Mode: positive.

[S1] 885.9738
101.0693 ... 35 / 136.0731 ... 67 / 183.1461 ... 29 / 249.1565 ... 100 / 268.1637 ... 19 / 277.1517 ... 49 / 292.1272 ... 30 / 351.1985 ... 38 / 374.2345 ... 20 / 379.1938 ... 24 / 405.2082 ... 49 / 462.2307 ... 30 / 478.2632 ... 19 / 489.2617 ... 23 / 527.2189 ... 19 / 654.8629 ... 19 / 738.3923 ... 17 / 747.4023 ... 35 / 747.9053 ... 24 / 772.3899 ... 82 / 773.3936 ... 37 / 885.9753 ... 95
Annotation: By mass alone: 101.0693 C4H9N2O+. Retention time: 239 s.

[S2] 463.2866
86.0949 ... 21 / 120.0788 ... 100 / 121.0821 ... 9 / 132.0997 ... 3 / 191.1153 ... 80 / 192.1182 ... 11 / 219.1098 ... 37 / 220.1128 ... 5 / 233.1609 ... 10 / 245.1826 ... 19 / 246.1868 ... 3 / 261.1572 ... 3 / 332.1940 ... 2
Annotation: C24H39N4O5+; most likely C24H38N4O5 as [M+H]+. No structure assigned. Class: Polypeptides. A better scan would help confirm this. Retention time: 236 s.
Candidates for C24H38N4O5 [M+H]+, with the chance of each: 0.08 CC(C)CC(NC(=O)C(CC(C)C)NC(=O)C(Cc1ccccc1)NC(=O)C(C)N)C(=O)O (in silico); 0.03 CCC(C)C(NC(=O)C(CC(C)C)NC(=O)C(Cc1ccccc1)NC(=O)C(C)N)C(=O)O (in silico); 0.89 not listed
Peak assignments: 245.1826: C12H25N2O3+; 219.1098: C12H15N2O2+; 191.1153: C11H15N2O+; 86.0949: C5H12N+

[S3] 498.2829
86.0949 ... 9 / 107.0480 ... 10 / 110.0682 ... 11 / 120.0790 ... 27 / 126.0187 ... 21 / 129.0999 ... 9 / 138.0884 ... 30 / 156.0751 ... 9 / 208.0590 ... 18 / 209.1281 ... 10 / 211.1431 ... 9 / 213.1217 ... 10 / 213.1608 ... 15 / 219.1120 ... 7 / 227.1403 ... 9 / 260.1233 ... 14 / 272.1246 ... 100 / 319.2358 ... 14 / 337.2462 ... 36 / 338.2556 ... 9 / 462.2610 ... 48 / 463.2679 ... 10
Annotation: [M+H-H2O]+ of C26H45NO7S; probably Taurocholic acid, CC(CCC(=O)NCCS(=O)(=O)O)C1CCC2C3C(O)CC4CC(O)CCC4(C)C3CC(O)C12C or a near isomer. Retention time: 240 s.
Peak assignments: 462.2610: C26H40NO4S+ (loss of 2 H2O); 337.2462: C24H33O+; 319.2358: C24H31+; 272.1246: C16H18NO3+; 227.1403: C16H19O+; 213.1608: C16H21+; 208.0590: C10H10NO4+; 138.0884: C8H12NO+; 126.0187: C5H4NO3+; 107.0480: C7H7O+; 86.0949: C5H12N+

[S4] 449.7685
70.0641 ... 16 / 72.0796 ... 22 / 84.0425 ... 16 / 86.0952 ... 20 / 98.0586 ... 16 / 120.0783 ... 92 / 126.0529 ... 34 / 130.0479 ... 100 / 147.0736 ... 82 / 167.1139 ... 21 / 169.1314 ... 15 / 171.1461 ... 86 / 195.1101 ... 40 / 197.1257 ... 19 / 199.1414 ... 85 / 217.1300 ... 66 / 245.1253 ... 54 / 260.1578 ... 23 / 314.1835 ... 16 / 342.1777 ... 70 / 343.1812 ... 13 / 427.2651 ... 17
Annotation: By mass alone: 147.0736 C5H11N2O3+, 86.0952 C5H12N+, 72.0796 C4H10N+, 70.0641 C4H8N+. Commonly read as 86.0952 (leucine or isoleucine immonium), 70.0641 (proline immonium), though other structures fit. Retention time: 244 s.

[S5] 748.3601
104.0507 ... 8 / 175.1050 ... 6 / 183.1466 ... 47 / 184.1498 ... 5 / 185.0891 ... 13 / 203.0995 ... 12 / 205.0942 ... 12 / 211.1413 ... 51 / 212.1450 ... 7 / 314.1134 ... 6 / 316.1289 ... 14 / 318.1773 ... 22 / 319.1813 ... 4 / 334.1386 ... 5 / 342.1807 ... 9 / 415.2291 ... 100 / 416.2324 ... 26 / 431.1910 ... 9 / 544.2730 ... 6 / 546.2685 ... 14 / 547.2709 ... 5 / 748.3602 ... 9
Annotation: [M+H]+ of C35H53N7O9S; a weak lead is CSCCC(NC(=O)C(NC(=O)C(N)C(C)O)C(C)O)C(=O)N1CCCC1C(=O)NC(CC(C)C)C(=O)NC(Cc1c[nH]c2ccccc12)C(=O)O or something close to it. Retention time: 234 s.
Candidates for C35H53N7O9S [M+H]+, with the chance of each: 0.56 CSCCC(NC(=O)C(NC(=O)C(N)C(C)O)C(C)O)C(=O)N1CCCC1C(=O)NC(CC(C)C)C(=O)NC(Cc1c[nH]c2ccccc12)C(=O)O; 0.05 CCC(C)C(NC(=O)C1CCCN1C(=O)C(CCSC)NC(=O)C(NC(=O)C(N)C(C)O)C(C)O)C(=O)NC(Cc1c[nH]c2ccccc12)C(=O)O (in silico); 0.39 not listed
Peak assignments: 748.3602: precursor; 211.1413: C11H19N2O2+; 205.0942: C11H13N2O2+; 183.1466: C10H19N2O+; 104.0507: C4H10NS+

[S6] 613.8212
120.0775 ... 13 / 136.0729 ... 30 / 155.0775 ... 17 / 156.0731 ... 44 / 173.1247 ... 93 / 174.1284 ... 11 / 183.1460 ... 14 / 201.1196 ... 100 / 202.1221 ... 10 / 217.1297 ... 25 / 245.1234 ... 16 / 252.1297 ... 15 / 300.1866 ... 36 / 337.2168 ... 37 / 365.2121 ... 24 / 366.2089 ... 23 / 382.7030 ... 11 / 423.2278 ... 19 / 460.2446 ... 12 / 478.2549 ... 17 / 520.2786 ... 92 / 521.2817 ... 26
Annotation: Not annotated. Retention time: 231 s.

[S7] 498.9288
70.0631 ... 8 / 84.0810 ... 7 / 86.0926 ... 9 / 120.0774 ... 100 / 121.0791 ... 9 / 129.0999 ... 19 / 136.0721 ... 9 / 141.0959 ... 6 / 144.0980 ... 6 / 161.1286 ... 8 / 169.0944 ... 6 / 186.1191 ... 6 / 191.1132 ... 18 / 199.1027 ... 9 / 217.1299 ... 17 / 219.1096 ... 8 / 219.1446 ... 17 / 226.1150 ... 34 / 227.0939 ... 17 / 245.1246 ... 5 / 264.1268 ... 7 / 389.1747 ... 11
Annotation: By mass alone: 84.0810 C5H10N+, 70.0631 C4H8N+. Retention time: 230 s.

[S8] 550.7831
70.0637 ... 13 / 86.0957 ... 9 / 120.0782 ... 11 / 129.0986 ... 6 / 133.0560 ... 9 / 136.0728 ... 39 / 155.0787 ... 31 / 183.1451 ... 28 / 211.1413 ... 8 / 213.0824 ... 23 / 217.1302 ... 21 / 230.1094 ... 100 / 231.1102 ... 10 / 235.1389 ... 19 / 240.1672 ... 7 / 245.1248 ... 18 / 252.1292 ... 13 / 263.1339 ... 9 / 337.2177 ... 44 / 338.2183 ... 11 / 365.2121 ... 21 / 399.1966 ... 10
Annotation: By mass alone: 86.0957 C5H12N+, 70.0637 C4H8N+. Retention time: 231 s.

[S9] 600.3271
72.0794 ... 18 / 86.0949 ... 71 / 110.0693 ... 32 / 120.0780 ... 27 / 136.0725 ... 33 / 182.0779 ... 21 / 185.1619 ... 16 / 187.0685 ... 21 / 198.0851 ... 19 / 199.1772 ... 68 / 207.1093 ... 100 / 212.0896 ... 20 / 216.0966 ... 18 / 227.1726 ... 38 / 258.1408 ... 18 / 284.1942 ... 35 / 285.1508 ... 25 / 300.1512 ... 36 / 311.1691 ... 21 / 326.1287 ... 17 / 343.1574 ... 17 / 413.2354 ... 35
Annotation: Tentative composition C30H51NO9P+. This spectrum alone may not be enough to confirm it. Retention time: 234 s.
Peak assignments: 284.1942: C12H31NO4P+; 216.0966: C6H19NO5P+; 212.0896: C10H14NO4+; 198.0851: C6H17NO4P+; 182.0779: C9H12NO3+; 86.0949: C5H12N+; 72.0794: C4H10N+

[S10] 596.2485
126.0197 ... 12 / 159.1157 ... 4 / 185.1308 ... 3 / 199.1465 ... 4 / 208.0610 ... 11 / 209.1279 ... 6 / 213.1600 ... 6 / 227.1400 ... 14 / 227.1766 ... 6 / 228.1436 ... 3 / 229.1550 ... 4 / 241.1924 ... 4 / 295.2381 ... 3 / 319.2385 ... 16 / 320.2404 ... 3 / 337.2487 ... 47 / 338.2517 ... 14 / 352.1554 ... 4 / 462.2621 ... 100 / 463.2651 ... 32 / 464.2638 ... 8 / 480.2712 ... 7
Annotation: [M+H]+ of C26H45NO10S2; a weak lead is 3-Sulfocholyltaurine, CC(CCC(=O)NCCS(=O)(=O)O)C1CCC2C3C(O)CC4CC(OS(=O)(=O)O)CCC4(C)C3CC(O)C12C or something close to it. Retention time: 240 s.
Candidates for C26H45NO10S2 [M+H]+, with the chance of each: 0.40 3-Sulfocholyltaurine, CC(CCC(=O)NCCS(=O)(=O)O)C1CCC2C3C(O)CC4CC(OS(=O)(=O)O)CCC4(C)C3CC(O)C12C; 0.13 CC(CCC(=O)NCCS(=O)(=O)O)C1CCC2C3C(OS(=O)(=O)O)CC4CC(O)CCC4(C)C3CC(O)C12C; 0.06 CC(CCC(=O)NCCS(=O)(=O)O)C1CCC2C3C(OS(=O)(=O)O)C(O)C4CC(O)CCC4(C)C3CCC12C; 0.41 not listed
Peak assignments: 337.2487: C24H33O+; 319.2385: C24H31+; 241.1924: C18H25+; 227.1766: C17H23+; 227.1400: C16H19O+; 213.1600: C16H21+; 199.1465: C15H19+; 159.1157: C12H15+; 126.0197: C2H8NO3S+

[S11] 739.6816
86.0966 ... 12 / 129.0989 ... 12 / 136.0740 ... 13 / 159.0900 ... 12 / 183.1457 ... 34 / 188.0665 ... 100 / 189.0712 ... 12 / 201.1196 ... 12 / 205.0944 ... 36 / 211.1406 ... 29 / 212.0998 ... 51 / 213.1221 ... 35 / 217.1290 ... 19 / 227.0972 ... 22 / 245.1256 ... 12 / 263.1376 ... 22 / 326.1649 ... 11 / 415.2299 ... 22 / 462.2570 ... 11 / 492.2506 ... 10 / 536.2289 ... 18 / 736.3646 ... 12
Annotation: By mass alone: 86.0966 C5H12N+. Retention time: 238 s.

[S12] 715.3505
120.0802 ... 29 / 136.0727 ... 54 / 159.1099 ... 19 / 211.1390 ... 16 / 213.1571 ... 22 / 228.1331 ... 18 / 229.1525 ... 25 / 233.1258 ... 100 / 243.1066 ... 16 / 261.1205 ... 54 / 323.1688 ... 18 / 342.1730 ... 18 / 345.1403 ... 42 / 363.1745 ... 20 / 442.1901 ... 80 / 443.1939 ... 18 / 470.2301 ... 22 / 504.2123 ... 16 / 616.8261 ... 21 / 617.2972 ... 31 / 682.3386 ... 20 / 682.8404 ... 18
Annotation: Unknown. Retention time: 240 s.

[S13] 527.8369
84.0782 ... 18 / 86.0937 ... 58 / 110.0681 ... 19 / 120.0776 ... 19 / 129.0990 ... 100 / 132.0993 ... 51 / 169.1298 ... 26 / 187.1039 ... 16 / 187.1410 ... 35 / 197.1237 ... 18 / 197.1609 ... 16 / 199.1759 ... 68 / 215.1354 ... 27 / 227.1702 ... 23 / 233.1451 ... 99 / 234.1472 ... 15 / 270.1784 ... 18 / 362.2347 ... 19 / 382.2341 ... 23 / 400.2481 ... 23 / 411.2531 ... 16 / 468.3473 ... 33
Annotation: By mass alone: 84.0782 C5H10N+. Commonly read as 84.0782 (lysine or pipecolate immonium), though other structures fit. Retention time: 230 s.

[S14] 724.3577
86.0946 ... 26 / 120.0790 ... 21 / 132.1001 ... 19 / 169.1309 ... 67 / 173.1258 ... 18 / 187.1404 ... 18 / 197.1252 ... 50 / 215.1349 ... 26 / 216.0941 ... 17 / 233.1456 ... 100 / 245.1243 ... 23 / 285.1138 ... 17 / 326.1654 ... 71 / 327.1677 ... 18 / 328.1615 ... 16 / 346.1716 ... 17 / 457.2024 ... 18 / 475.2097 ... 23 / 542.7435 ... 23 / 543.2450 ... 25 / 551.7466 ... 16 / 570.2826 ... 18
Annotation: By mass alone: 86.0946 C5H12N+. Commonly read as 86.0946 (leucine or isoleucine immonium), though other structures fit. Retention time: 233 s.

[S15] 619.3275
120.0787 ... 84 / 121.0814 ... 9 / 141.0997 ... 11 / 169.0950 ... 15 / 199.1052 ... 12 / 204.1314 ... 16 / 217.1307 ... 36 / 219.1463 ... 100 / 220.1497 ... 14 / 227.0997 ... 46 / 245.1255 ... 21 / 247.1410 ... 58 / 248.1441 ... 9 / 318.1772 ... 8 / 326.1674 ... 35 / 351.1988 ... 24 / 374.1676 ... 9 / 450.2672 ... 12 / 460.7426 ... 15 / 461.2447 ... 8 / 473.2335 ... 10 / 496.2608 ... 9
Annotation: Tentative composition C33H43N6O6+. Retention time: 242 s.
Peak assignments: 326.1674: C15H24N3O5+; 245.1255: C14H17N2O2+; 219.1463: C13H19N2O+; 217.1307: C13H17N2O+; 204.1314: C8H18N3O3+; 199.1052: C9H15N2O3+; 169.0950: C8H13N2O2+

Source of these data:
Species: Mus musculus
Acquired on: impact
Preparation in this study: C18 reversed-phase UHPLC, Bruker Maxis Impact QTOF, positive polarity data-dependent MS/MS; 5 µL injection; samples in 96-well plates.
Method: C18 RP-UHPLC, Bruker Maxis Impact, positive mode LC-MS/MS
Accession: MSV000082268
